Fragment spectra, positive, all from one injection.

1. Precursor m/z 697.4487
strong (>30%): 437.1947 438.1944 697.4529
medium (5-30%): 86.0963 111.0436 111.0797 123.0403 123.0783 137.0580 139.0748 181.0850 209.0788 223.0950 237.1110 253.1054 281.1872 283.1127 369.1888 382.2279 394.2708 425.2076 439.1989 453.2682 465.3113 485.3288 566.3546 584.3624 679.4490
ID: Small ions: 111.0436 C6H7O2+, 86.0963 C5H12N+. Commonly read as 86.0963 (leucine or isoleucine immonium), though other structures fit. Retention 4.5 min.

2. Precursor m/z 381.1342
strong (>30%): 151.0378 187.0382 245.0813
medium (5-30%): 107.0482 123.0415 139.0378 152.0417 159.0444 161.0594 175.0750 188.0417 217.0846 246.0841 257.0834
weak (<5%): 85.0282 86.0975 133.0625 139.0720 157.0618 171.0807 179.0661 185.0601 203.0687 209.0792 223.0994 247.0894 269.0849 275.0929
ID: Tentative composition C22H21O6+. This ion alone may not settle the call. Retention 3.4 min.

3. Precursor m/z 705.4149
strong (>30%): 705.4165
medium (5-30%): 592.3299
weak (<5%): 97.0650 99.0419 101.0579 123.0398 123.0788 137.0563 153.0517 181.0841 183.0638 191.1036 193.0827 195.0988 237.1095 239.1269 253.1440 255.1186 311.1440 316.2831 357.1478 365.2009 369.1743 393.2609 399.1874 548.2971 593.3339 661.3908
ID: Small ions: 97.0650 C6H9O+. Retention 4.3 min.

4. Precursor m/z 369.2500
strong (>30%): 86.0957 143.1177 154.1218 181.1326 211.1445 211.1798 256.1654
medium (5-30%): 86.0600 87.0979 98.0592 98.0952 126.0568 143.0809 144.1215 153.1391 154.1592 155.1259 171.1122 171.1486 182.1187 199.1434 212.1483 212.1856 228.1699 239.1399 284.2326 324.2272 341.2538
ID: Ion C18H33N4O4+, likely [M+H]+ of C18H32N4O4; structure open. Retention 3.2 min.
Peak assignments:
- 86.0600 C4H8NO+
- 86.0957 C5H12N+
- 98.0592 C5H8NO+
- 98.0952 C6H12N+
- 143.0809 C6H11N2O2+
- 143.1177 C7H15N2O+
- 153.1391 C9H17N2+
- 154.1218 C9H16NO+
- 154.1592 C10H20N+
- 171.1122 C8H15N2O2+
- 171.1486 C9H19N2O+
- 181.1326 C10H17N2O+
- 199.1434 C10H19N2O2+
- 211.1798 C12H23N2O+
- 228.1699 C11H22N3O2+
- 239.1399 C15H17N3+•
- 256.1654 C12H22N3O3+
- 284.2326 C15H30N3O2+
- 324.2272 C17H30N3O3+
- 341.2538 C17H33N4O3+
Candidates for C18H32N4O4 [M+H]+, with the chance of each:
- CC(C)CC1NC(=O)CCCNC(=O)C(CC(C)C)NC(=O)CNC1=O (in silico), p=0.14
- none of these, p=0.86

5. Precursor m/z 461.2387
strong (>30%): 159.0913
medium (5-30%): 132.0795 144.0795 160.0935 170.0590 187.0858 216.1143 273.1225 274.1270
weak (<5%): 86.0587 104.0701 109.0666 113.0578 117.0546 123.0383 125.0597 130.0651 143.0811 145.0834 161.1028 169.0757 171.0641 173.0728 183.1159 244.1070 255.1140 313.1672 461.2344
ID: Small ions: 159.0913 C10H11N2+, 144.0795 C10H10N+. Commonly read as 159.0913 (tryptophan immonium), though other structures fit. Retention 3.3 min.

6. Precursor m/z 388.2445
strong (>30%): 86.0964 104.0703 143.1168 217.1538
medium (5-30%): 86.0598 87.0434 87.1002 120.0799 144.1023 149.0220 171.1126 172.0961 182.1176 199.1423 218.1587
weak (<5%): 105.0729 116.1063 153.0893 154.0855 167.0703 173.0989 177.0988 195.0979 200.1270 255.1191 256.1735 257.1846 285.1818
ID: Tentative composition C18H34N3O6+. Retention 3.1 min.
Peak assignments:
- 86.0598 C4H8NO+
- 86.0964 C5H12N+
- 87.0434 C4H7O2+
- 104.0703 C4H10NO2+
- 120.0799 C8H10N+
- 143.1168 C7H15N2O+
- 144.1023 C7H14NO2+
- 149.0220 C8H5O3+
- 171.1126 C8H15N2O2+
- 172.0961 C8H14NO3+
- 182.1176 C10H16NO2+
- 217.1538 C10H21N2O3+
Candidates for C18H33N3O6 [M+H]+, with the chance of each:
- CC(C)CC(NC(=O)C(CO)NC(=O)C(C)(C)C)C(=O)NCCCC(=O)O, p=0.10
- CC(CCC(=O)NO)CCC(=O)NC(C(=O)NCCCC(=O)O)C(C)(C)C, p=0.03
- none of these, p=0.87

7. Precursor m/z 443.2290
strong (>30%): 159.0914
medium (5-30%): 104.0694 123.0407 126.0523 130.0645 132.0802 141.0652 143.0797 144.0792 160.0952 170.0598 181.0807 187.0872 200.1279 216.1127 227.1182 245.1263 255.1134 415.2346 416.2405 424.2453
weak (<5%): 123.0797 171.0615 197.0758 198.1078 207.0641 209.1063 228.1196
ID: Tentative composition C23H31N4O5+. Retention 3.7 min.
Peak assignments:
- 104.0694 C4H10NO2+
- 130.0645 C9H8N+
- 132.0802 C9H10N+
- 141.0652 C6H9N2O2+
- 159.0914 C10H11N2+
- 170.0598 C11H8NO+
- 181.0807 C5H13N2O5+
- 198.1078 C5H16N3O5+
- 200.1279 C10H18NO3+
- 207.0641 C11H11O4+
- 209.1063 C14H13N2+
- 216.1127 C12H14N3O+
- 227.1182 C14H15N2O+
- 415.2346 C22H31N4O4+

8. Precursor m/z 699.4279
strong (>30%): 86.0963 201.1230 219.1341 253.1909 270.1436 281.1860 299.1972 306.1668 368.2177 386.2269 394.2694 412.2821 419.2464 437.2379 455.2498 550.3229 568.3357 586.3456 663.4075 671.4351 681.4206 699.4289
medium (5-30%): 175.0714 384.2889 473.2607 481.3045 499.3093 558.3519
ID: Small ions: 86.0963 C5H12N+. Commonly read as 86.0963 (leucine or isoleucine immonium), though other structures fit. Retention 4.2 min.

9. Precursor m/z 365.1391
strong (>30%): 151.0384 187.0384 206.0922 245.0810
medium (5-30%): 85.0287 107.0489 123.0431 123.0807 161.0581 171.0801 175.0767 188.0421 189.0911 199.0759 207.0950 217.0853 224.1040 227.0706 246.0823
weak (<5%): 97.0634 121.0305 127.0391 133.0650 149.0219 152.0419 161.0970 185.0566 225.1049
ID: Tentative composition C22H21O5+. Retention 3.9 min.
Peak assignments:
- 85.0287 C4H5O2+
- 107.0489 C7H7O+
- 127.0391 C6H7O3+
- 151.0384 C8H7O3+
- 171.0801 C12H11O+
- 187.0384 C11H7O3+
- 189.0911 C12H13O2+
- 206.0922 C12H14O3+•
- 217.0853 C13H13O3+
- 224.1040 C12H16O4+•
- 245.0810 C14H13O4+

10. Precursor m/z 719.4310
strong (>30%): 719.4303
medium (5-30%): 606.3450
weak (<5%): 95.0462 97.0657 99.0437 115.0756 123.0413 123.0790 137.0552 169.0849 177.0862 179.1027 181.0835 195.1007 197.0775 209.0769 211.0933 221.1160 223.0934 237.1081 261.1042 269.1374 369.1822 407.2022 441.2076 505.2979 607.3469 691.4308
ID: Small ions: 115.0756 C6H11O2+, 99.0437 C5H7O2+. Retention 4.5 min.

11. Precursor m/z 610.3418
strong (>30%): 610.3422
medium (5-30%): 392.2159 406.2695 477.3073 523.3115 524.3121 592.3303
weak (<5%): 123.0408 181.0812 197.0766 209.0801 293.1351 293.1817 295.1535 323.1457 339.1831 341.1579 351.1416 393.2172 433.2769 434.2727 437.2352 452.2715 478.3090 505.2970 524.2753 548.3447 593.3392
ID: Neutral losses: H2O to 592.3303. Retention 3.5 min.

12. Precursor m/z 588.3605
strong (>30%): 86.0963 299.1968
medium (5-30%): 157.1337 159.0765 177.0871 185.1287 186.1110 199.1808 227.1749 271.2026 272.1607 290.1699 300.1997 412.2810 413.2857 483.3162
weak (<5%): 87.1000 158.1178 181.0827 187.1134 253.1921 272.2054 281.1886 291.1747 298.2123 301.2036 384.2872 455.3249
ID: Tentative composition C27H50N5O9+. Retention 3.5 min.
Peak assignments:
- 86.0963 C5H12N+
- 157.1337 C8H17N2O+
- 159.0765 C6H11N2O3+
- 177.0871 C6H13N2O4+
- 185.1287 C9H17N2O2+
- 186.1110 C9H16NO3+
- 199.1808 C11H23N2O+
- 227.1749 C12H23N2O2+
- 290.1699 C12H24N3O5+
- 299.1968 C15H27N2O4+
- 483.3162 C24H43N4O6+

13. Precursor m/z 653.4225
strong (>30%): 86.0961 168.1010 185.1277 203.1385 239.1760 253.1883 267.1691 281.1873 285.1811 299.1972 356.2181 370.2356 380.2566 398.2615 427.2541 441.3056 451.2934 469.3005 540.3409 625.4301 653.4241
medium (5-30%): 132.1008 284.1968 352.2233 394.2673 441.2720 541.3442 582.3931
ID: Small ions: 86.0961 C5H12N+. Commonly read as 86.0961 (leucine or isoleucine immonium), though other structures fit. Retention 4.4 min.

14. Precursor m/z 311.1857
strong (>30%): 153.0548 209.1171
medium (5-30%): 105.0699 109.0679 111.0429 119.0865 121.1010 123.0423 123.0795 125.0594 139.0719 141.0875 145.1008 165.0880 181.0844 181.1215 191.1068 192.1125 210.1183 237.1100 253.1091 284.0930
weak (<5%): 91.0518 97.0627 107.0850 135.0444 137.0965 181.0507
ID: Tentative composition C17H27O5+. A better scan would help confirm this. Retention 4.3 min.
Peak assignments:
- 105.0699 C8H9+
- 107.0850 C8H11+
- 111.0429 C6H7O2+
- 121.1010 C9H13+
- 125.0594 C7H9O2+
- 135.0444 C8H7O2+
- 137.0965 C9H13O+
- 145.1008 C11H13+
- 153.0548 C8H9O3+
- 181.0844 C10H13O3+
- 181.1215 C11H17O2+
- 191.1068 C12H15O2+
- 209.1171 C12H17O3+
Candidates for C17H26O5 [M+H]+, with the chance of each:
- Botrydial, CC(=O)OC1CC(C)C(C=O)C2(O)C1C(C)(C)CC2(C)C=O, p=0.17
- none of these, p=0.83

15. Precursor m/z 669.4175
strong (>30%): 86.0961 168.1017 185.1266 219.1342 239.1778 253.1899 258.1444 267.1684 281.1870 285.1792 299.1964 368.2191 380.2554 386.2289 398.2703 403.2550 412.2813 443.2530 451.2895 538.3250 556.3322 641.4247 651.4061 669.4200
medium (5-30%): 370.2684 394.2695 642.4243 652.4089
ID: Neutral losses: H2O to 651.4061. Small ions: 86.0961 C5H12N+. Commonly read as 86.0961 (leucine or isoleucine immonium), though other structures fit. Retention 4.2 min.

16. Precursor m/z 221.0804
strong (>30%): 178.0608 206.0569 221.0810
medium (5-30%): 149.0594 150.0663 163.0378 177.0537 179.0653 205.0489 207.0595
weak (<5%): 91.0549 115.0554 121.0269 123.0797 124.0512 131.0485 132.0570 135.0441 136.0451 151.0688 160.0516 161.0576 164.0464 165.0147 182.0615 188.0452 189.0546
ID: [M+H]+ of C12H12O4; probably Eugenitin, COc1cc2oc(C)cc(=O)c2c(O)c1C or a near isomer. Class: Benzopyrans. Retention 1.4 min.
Peak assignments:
- 149.0594 C9H9O2+
- 163.0378 C9H7O3+
- 177.0537 C10H9O3+
- 178.0608 C10H10O3+•
- 205.0489 C11H9O4+
- 206.0569 C11H10O4+•
- 221.0810 C12H13O4+ (precursor)
Candidates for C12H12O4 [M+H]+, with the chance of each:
- Eugenitin, COc1cc2oc(C)cc(=O)c2c(O)c1C, p=0.31
- 2,6-dimethyl-5-methoxyl-7-hydroxylchromone, COc1c(C)c(O)cc2oc(C)cc(=O)c12, p=0.06
- Isoeugenitin, COc1cc(O)c2c(=O)cc(C)oc2c1C, p=0.04
- none of these, p=0.59

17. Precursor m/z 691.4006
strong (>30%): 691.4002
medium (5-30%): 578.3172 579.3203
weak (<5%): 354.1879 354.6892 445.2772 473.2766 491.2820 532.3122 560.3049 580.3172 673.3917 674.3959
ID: Tentative formulas, best first: C33H59N2O13+ 0.18. Retention 4.2 min.

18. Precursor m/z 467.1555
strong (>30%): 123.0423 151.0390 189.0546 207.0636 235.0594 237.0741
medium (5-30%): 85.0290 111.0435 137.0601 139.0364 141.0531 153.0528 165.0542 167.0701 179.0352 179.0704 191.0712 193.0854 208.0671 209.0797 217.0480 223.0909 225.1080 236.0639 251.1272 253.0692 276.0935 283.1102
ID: Tentative composition C22H27O11+. Retention 3.5 min.
Peak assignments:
- 85.0290 C4H5O2+
- 111.0435 C6H7O2+
- 151.0390 C8H7O3+
- 165.0542 C9H9O3+
- 167.0701 C9H11O3+
- 179.0704 C10H11O3+
- 189.0546 C11H9O3+
- 193.0854 C11H13O3+
- 207.0636 C11H11O4+
- 217.0480 C12H9O4+
- 235.0594 C12H11O5+
- 237.0741 C12H13O5+
- 251.1272 C14H19O4+
- 253.0692 C12H13O6+
- 283.1102 C21H15O+

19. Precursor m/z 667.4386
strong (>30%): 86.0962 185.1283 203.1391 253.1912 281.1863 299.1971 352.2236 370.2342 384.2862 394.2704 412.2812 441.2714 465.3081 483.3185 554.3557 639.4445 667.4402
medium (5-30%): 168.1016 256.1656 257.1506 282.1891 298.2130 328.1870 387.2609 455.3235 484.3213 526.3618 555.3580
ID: Small ions: 86.0962 C5H12N+. Commonly read as 86.0962 (leucine or isoleucine immonium), though other structures fit. Retention 4.6 min.

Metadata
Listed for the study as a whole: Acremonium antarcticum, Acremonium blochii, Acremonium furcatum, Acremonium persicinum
Instrument: impact HD
Preparation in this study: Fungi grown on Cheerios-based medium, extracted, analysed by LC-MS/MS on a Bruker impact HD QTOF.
Medium: Cheerios-based medium
Method: LC-MS/MS, Bruker impact HD
Title: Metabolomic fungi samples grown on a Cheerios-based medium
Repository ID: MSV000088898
